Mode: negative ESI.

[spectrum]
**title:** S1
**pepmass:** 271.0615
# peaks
59.012;0.024
114.932;0.088
165.018;1.000 [C8H5O4-]
271.062;0.624
Assignment: Tentative composition C15H11O5-. (p = 0.61). RT = 671 s CE 30.
Structure candidates for C15H12O5 [M-H]-, most likely first: 41% BIDD:ER0071, O=C1c2c(O)cc(O)cc2OCC1c1ccc(O)cc1; 59% none of these

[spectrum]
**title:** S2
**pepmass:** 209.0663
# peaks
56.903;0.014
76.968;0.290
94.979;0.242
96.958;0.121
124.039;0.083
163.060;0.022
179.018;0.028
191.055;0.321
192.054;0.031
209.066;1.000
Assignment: Tentative composition C7H13O7-. This ion alone may not settle the call. RT = 672 s CE 30.

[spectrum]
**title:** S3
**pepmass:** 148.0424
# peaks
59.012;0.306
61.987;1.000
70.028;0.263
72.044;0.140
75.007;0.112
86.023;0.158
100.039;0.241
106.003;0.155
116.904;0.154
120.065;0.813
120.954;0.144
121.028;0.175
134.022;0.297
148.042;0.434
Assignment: Neutral losses: CH4S to 100.039. Fragments with one fitting formula: 86.023 C3H4NO2-, 72.044 C3H6NO-, 70.028 C3H4NO-, 59.012 C2H3O2-. RT = 675 s CE 30.

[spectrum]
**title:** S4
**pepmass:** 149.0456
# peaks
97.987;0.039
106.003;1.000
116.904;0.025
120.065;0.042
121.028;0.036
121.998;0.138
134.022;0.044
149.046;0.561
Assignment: Composition C5H9O5-; not identified further. This ion alone may not settle the call. Much of the strong signal is not assigned to this ion. RT = 676 s CE 30.

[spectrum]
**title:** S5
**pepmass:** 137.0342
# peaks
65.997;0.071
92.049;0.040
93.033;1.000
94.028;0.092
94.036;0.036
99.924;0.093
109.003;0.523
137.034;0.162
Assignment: Tentative composition C6H5N2O2-. This scan alone may not settle the call. The spectrum may be mixed. RT = 676 s CE 30.

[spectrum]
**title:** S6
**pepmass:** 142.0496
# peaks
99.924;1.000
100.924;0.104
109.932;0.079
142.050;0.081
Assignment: Reads as inorganic or metal-containing ion. (p = 0.80) The spectrum may be mixed. RT = 677 s CE 30.

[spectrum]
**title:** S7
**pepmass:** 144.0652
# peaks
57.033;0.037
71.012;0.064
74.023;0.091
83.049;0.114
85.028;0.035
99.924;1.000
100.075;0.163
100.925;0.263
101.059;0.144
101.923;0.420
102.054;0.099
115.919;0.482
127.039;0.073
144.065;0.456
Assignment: Composition C6H10NO3-; not identified further. Much of the strong signal is not assigned to this ion. The spectrum may be mixed. RT = 677 s CE 30.

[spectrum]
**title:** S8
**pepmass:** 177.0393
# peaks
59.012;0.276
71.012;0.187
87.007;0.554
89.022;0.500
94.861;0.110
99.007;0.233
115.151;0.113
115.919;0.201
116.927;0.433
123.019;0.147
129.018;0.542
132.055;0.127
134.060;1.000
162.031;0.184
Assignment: Fragments with one fitting formula: 89.022 C3H5O3-, 87.007 C3H3O3-, 71.012 C3H3O2-, 59.012 C2H3O2-. RT = 678 s CE 30.

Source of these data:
Organism: Mus musculus
Instrument: Thermo Q Exactive Orbitrap
Treatment: unilateral ischemia-reperfusion (UIR)
Method: negative mode
Time: day 21 after surgery
Strain: C57BL/6
Material: kidney
Sample metadata: surgery: UIR
Title: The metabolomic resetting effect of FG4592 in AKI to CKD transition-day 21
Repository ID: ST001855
